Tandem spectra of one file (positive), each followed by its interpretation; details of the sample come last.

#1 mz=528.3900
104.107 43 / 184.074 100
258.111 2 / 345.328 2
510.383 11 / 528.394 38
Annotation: Small ions: 104.107 C5H14NO+. Often a marker: 104.107 (choline); isomers are possible. Elutes at 7.8 min.

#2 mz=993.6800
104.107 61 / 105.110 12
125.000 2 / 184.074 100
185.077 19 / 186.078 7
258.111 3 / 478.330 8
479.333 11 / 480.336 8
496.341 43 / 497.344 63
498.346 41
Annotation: Ion formula probably C48H101N2O14P2+. What was isolated is the M+2 isotope of that ion. Estimated probability 0.73. Elutes at 7.6 min.

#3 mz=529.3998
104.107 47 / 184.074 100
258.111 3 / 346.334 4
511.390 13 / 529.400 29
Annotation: Candidate ion formulas, none certain: C32H53N2O4+ 0.86; C25H58N2O7P+ 0.12. Top candidate: [M+H]+ of C32H52N2O4. Assuming C32H53N2O4+: main product ions: 511.390 C32H51N2O3+, 104.107 C5H14NO+. Precursor loses H2O to 511.390. Elutes at 7.7 min.

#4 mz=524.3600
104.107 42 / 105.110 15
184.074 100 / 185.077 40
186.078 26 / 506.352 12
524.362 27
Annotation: Ion formula probably C26H53NO7P+. What was isolated is the M+2 isotope of that ion. Estimated probability 0.79. Elutes at 7.8 min.

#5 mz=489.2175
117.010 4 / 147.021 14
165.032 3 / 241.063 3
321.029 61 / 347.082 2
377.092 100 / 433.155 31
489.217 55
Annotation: Candidate ion formulas, none certain: C23H39O7P2+ 0.13. Precursor loses C4H8 to 433.155. Elutes at 7.5 min.

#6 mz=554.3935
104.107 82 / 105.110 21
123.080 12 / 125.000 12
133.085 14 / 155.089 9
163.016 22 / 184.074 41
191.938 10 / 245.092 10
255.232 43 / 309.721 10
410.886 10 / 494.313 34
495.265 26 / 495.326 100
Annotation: Ion formula probably C26H57N3O7P+. This scan alone may not settle the call. Estimated probability 0.69. Elutes at 7.7 min.
Peak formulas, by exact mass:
m/z 255.232 C16H31O2+
m/z 184.074 C5H15NO4P+
m/z 163.016 C5H8O4P+
m/z 125.000 C2H6O4P+
m/z 123.080 C8H11O+
m/z 104.107 C5H14NO+

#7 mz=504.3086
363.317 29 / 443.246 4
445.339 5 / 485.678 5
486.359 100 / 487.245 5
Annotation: The ion is C25H47NO7P+. This scan alone may not settle the call. Elutes at 7.5 min.

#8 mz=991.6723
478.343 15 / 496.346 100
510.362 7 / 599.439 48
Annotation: The ion is C48H101N2O14P2+. This scan alone may not settle the call. Estimated probability 0.97. Elutes at 7.7 min.
Peak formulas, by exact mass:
m/z 478.343 C28H49NO3P+

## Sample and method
Source: Homo sapiens
MS platform: LTQ Velos ETD
Preparation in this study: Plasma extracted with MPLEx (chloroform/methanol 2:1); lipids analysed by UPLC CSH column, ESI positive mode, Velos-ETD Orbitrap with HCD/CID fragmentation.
Material: blood plasma
Clinical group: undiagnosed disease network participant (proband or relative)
Method: LC-MS/MS lipidomics, positive mode
Dataset: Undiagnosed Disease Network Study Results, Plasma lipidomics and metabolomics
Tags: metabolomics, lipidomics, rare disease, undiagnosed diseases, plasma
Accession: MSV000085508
